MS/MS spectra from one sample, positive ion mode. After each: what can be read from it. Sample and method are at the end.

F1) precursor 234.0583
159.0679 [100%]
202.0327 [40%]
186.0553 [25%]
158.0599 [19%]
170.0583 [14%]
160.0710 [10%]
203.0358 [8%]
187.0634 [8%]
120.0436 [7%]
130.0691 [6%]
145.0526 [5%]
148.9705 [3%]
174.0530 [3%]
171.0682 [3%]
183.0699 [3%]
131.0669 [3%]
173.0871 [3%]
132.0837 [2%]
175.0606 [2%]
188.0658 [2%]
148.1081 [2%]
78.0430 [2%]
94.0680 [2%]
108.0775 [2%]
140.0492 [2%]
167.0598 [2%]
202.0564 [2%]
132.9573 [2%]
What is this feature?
Neutral losses: CH4O to 202.0327, CH4S to 186.0553. Assigned ions: 202.0327 C11H8NOS+, 186.0553 C11H8NO2+, 158.0599 C10H8NO+. Ion formula probably C12H12NO2S+. Estimated probability 0.73. Eluted at 3.6 min.

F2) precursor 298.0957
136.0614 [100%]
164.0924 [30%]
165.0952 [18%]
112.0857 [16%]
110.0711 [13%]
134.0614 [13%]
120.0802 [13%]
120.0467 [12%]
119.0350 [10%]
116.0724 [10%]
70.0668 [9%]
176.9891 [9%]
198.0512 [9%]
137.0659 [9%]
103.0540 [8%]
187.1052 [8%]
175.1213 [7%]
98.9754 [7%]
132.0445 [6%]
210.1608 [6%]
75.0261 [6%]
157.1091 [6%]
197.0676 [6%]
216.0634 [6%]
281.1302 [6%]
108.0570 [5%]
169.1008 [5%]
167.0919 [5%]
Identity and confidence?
Fragments: 164.0924 C7H10N5+, 136.0614 C5H6N5+, 120.0802 C8H10N+, 120.0467 C4H10NOS+, 112.0857 C5H10N3+, 110.0711 C5H8N3+. Ion formula probably C11H16N5O3S+. Estimated probability 0.53. Eluted at 2.3 min.

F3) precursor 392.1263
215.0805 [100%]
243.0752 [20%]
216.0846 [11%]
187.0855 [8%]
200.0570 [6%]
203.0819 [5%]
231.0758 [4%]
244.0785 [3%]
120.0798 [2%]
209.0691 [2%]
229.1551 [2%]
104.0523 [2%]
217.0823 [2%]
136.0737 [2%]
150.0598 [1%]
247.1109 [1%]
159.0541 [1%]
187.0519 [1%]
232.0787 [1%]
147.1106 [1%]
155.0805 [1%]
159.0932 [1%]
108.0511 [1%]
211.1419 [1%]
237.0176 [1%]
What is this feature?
Assigned ions: 243.0752 C13H11N2O3+, 215.0805 C12H11N2O2+. Likely formula C18H21N3O5S ([M+H]+, ion C18H22N3O5S+). Estimated probability 0.71. Eluted at 2.8 min.

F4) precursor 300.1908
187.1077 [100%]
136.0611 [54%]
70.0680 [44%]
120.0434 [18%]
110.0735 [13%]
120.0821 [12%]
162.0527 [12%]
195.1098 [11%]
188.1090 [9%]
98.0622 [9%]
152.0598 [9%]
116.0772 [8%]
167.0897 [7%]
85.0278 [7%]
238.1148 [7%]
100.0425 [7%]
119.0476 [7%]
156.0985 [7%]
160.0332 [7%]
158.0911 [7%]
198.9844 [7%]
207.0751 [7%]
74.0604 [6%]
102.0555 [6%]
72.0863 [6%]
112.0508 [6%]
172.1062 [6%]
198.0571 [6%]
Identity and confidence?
Fragment formulas: 187.1077 C8H15N2O3+, 136.0611 C4H10NO4+. Likely formula C14H25N3O4 ([M+H]+, ion C14H26N3O4+). Estimated probability 0.80. Eluted at 1.9 min.
Possible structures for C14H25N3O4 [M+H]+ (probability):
  Ile-Pro-Ala, CCC(C)C(N)C(=O)N1CCCC1C(=O)NC(C)C(=O)O, p=0.32
  Leu-Pro-Ala, CC(C)CC(N)C(=O)N1CCCC1C(=O)NC(C)C(=O)O, p=0.14
  Ala-Pro-Ile, CCC(C)C(NC(=O)C1CCCN1C(=O)C(C)N)C(=O)O, p=0.07
  none of these, p=0.47

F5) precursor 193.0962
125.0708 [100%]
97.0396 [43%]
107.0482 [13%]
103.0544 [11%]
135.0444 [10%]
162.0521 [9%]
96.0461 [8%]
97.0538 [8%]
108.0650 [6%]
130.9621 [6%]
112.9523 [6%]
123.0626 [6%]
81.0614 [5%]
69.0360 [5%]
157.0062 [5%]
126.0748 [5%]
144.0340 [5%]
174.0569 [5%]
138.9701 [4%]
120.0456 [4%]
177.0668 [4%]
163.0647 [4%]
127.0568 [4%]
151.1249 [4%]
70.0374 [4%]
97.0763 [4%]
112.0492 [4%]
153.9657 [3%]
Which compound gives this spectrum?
Peaks explained: 125.0708 C6H9N2O+, 107.0482 C7H7O+, 97.0396 C4H5N2O+. Likely formula C10H12N2O2 ([M+H]+, ion C10H13N2O2+). Estimated probability 0.85. Eluted at 2.5 min.

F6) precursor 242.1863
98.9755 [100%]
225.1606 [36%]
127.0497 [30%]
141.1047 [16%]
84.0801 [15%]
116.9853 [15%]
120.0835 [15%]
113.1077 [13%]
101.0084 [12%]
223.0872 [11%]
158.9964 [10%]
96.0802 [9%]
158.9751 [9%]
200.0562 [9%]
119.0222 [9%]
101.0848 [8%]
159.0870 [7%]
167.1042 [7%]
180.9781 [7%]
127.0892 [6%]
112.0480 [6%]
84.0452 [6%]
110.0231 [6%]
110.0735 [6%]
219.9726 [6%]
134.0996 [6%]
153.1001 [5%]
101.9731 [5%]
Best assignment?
Neutral losses: NH3 to 225.1606. Small ions: 113.1077 C6H13N2+, 96.0802 C6H10N+, 84.0801 C5H10N+, 84.0452 C4H6NO+. Formula: undetermined. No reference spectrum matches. Eluted at 1.1 min.

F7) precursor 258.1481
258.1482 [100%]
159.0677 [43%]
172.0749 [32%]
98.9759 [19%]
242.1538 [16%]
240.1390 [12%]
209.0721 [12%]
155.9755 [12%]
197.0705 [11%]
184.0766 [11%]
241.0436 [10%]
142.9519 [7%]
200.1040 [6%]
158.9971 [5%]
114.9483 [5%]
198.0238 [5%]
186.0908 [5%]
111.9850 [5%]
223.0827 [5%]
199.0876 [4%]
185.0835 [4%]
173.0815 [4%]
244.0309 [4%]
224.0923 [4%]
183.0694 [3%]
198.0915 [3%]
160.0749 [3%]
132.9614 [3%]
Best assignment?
Neutral losses: H2O to 240.1390. Fragment formulas: 240.1390 C16H18NO+, 184.0766 C12H10NO+, 172.0749 C11H10NO+. Likely formula C16H19NO2 ([M+H]+, ion C16H20NO2+). Eluted at 3.6 min.

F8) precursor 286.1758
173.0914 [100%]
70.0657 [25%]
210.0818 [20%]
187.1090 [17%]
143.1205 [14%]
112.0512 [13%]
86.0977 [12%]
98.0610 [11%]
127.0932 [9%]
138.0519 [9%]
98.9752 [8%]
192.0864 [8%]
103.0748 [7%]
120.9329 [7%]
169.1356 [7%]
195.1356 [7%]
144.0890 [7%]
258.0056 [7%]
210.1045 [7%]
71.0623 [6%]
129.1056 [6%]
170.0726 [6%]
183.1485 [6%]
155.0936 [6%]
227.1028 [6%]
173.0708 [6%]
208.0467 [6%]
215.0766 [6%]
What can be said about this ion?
Peaks explained: 173.0914 C7H13N2O3+, 70.0657 C4H8N+. Ion formula probably C13H24N3O4+. Estimated probability 0.65. Eluted at 0.8 min.
Possible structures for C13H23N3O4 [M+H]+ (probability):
  Ile-Pro-Gly, CCC(C)C(N)C(=O)N1CCCC1C(=O)NCC(=O)O, p=0.22
  Leu-Pro-Gly, CC(C)CC(N)C(=O)N1CCCC1C(=O)NCC(=O)O, p=0.21
  Ile-Gly-Pro, CCC(C)C(N)C(=O)NCC(=O)N1CCCC1C(=O)O, p=0.05
  CC(C)CC(N)C(=O)NCC(=O)N1CCCC1C(=O)O, p=0.05
  none of these, p=0.47

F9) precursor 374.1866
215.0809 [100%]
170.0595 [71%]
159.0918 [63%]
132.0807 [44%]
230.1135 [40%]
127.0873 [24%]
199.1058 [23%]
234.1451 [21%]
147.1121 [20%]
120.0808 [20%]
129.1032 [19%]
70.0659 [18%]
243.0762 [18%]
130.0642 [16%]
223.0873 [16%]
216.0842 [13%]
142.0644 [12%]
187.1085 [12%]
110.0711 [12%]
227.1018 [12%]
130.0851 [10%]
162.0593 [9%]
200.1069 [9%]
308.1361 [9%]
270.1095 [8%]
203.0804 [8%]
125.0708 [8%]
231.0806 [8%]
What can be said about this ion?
Small ions: 147.1121 C6H15N2O2+, 132.0807 C9H10N+, 129.1032 C6H13N2O+, 127.0873 C6H11N2O+, 120.0808 C8H10N+. Formula: undetermined. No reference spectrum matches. Eluted at 2.3 min.

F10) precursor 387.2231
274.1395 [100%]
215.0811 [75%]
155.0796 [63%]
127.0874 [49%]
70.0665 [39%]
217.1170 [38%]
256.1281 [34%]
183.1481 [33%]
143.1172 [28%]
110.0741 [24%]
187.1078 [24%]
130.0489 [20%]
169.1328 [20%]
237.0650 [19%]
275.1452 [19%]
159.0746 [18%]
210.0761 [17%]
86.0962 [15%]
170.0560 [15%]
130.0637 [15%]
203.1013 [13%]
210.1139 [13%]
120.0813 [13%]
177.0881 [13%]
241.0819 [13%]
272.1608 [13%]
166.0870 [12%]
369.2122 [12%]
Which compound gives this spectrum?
Neutral losses: H2O to 369.2122. Peaks explained: 274.1395 C11H20N3O5+, 127.0874 C6H11N2O+. Ion formula probably C17H31N4O6+. Estimated probability 0.55. Eluted at 2.1 min.
Possible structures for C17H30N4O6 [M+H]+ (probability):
  CCC(C)C(N)C(=O)N1CCCC1C(=O)NC(C(=O)NCC(=O)O)C(C)O, p=0.09
  CCC(C)C(N)C(=O)N1CCCC1C(=O)NCC(=O)NC(C(=O)O)C(C)O (in silico), p=0.04
  none of these, p=0.87

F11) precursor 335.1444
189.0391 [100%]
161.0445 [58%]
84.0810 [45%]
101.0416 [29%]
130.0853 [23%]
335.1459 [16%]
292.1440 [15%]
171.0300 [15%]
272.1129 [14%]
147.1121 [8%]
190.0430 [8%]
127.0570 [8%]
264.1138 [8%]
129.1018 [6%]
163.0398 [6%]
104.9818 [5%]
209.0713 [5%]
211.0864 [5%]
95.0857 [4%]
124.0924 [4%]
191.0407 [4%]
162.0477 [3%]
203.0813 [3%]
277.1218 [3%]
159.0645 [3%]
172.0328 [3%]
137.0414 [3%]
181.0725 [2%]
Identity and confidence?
Peaks explained: 189.0391 C8H13OS2+, 161.0445 C7H13S2+, 84.0810 C5H10N+. Tentatively Lipoyllysine, NC(CCCCNC(=O)CCCCC1CCSS1)C(=O)O (C14H26N2O3S2, [M+H]+). Likely class: Dithiolanes. Estimated probability 0.70. Eluted at 3.2 min.
Possible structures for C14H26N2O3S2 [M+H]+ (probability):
  Lipoyllysine, NC(CCCCNC(=O)CCCCC1CCSS1)C(=O)O, p=0.70
  6-amino-2-[5-(dithiolan-3-yl)pentanoylamino]hexanoic acid, NCCCCC(NC(=O)CCCCC1CCSS1)C(=O)O, p=0.04
  none of these, p=0.26

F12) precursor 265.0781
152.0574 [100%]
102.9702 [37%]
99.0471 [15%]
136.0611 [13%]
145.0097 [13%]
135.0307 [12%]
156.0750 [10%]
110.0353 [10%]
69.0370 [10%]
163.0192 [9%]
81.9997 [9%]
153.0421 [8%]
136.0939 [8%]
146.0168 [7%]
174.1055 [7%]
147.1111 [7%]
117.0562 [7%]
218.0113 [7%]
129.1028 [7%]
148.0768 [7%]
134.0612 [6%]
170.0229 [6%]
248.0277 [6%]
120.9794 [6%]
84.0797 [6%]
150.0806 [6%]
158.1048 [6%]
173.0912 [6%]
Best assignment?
Likely formula C10H14N2O5 ([M+Na]+, ion C10H14N2NaO5+). This ion alone may not settle the call. Estimated probability 0.74. Eluted at 0.8 min.

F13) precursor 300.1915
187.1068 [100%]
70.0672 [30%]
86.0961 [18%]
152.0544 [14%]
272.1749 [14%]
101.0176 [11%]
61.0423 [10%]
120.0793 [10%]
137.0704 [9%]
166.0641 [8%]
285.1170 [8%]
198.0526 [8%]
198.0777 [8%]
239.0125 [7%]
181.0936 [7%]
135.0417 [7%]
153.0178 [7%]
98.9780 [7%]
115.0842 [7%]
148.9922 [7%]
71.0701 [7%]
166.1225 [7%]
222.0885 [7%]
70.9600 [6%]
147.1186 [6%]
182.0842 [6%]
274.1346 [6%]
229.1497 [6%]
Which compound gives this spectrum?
Fragment formulas: 187.1068 C8H15N2O3+, 86.0961 C5H12N+. Likely formula C14H25N3O4 ([M+H]+, ion C14H26N3O4+). Estimated probability 0.79. Eluted at 1.4 min.
Possible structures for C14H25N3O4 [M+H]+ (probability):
  Ile-Pro-Ala, CCC(C)C(N)C(=O)N1CCCC1C(=O)NC(C)C(=O)O, p=0.21
  Leu-Pro-Ala, CC(C)CC(N)C(=O)N1CCCC1C(=O)NC(C)C(=O)O, p=0.15
  CCC(C)C(N)C(=O)N1CCCC1C(=O)NCCC(=O)O (in silico), p=0.04
  none of these, p=0.60

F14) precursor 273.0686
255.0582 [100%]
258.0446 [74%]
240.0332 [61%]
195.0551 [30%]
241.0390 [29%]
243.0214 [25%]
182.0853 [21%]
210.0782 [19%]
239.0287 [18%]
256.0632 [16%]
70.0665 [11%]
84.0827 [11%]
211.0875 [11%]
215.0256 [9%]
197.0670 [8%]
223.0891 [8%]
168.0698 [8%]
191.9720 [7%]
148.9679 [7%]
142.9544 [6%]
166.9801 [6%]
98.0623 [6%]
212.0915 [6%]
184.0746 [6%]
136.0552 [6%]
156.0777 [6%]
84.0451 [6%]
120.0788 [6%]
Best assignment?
Neutral losses: H2O to 255.0582. Peaks explained: 255.0582 C14H11N2OS+, 243.0214 C12H7N2O2S+, 211.0875 C13H11N2O+, 195.0551 C12H7N2O+. Likely formula C14H12N2O2S ([M+H]+, ion C14H13N2O2S+). Estimated probability 0.81. Eluted at 2.4 min.

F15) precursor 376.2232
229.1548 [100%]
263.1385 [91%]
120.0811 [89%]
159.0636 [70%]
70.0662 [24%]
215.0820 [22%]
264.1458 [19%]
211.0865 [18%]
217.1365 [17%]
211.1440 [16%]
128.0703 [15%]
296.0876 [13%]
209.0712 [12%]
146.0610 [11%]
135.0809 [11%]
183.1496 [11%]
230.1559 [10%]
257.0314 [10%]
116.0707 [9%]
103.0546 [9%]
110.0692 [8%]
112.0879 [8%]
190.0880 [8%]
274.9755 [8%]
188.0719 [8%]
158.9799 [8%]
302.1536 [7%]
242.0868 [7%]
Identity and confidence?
Fragment formulas: 263.1385 C14H19N2O3+, 229.1548 C11H21N2O3+. Ion formula probably C20H30N3O4+. Estimated probability 0.58. Eluted at 3.1 min.
Possible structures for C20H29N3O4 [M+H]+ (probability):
  Phe-Pro-Ile, CCC(C)C(NC(=O)C1CCCN1C(=O)C(N)Cc1ccccc1)C(=O)O, p=0.32
  none of these, p=0.68

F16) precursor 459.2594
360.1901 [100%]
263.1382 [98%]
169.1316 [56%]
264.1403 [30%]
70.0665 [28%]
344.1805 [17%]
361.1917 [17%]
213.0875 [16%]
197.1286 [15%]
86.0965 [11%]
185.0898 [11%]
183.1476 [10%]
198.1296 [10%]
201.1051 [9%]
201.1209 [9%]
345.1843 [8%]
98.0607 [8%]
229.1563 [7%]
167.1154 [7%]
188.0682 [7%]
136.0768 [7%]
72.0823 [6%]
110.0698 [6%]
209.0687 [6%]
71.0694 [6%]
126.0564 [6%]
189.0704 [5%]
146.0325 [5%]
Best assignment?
Likely formula C24H34N4O5 ([M+H]+, ion C24H35N4O5+). Likely class: Polypeptides. This scan alone may not settle the call. Estimated probability 0.93. Eluted at 2.9 min.
Possible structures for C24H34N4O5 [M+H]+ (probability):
  CC(C)C(N)C(=O)N1CCCC1C(=O)N1CCCC1C(=O)NC(Cc1ccccc1)C(=O)O (in silico), p=0.20
  none of these, p=0.80

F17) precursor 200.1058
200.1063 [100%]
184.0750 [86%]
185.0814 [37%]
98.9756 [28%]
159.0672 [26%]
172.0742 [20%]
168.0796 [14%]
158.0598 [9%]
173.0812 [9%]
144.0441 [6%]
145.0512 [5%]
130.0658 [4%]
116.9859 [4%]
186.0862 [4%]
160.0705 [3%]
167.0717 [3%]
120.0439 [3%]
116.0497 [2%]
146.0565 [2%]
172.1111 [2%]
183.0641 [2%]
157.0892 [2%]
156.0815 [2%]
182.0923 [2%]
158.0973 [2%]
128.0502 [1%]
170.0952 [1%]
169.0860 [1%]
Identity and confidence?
Neutral losses: C2H4 to 172.0742, CH4O to 168.0796, C3H6 to 158.0598. Small ions: 130.0658 C9H8N+. Formula: undetermined. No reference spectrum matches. Eluted at 3.6 min.

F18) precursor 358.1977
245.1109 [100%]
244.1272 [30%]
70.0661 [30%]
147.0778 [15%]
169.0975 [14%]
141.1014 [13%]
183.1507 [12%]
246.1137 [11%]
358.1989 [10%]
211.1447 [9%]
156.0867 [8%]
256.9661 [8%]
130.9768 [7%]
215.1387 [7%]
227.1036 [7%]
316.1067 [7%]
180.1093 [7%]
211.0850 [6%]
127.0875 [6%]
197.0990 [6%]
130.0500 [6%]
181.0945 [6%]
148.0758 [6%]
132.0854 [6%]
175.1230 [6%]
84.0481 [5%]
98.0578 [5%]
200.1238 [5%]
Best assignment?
Ion formula probably C16H28N3O6+. This scan alone may not settle the call. Estimated probability 0.73. Eluted at 1.8 min.
Possible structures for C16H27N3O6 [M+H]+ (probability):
  Ile-Pro-Glu, CCC(C)C(N)C(=O)N1CCCC1C(=O)NC(CCC(=O)O)C(=O)O, p=0.07
  Leu-Pro-Glu, CC(C)CC(N)C(=O)N1CCCC1C(=O)NC(CCC(=O)O)C(=O)O, p=0.06
  none of these, p=0.87

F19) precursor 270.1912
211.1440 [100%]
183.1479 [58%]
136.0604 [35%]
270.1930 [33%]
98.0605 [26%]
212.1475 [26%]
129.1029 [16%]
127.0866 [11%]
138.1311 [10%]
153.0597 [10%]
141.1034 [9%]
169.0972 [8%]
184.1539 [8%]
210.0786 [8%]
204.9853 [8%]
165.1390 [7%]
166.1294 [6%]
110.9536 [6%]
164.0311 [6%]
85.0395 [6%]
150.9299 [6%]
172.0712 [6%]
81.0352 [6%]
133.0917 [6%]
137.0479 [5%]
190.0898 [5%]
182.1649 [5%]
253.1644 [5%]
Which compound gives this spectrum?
Ion formula probably C12H24N5O2+. Estimated probability 0.58. Eluted at 1.6 min.
Possible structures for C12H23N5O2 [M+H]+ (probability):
  cyclo(L-Leu-Arg), CC(C)CC1NC(=O)C(CCCNC(=N)N)NC1=O, p=0.39
  none of these, p=0.61

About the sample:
Sample origin: Pseudomonas aeruginosa
Mass spectrometer: impact
Preparation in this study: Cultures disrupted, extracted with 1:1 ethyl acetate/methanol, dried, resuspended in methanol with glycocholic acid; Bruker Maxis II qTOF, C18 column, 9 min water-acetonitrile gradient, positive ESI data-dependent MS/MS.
Medium: SCFM3 artificial sputum medium
Strain: PAO1
Setting: static 24-well plate, 37 C
Porcine gastric mucin % w/v: 0.5
Time: 72 h
Study: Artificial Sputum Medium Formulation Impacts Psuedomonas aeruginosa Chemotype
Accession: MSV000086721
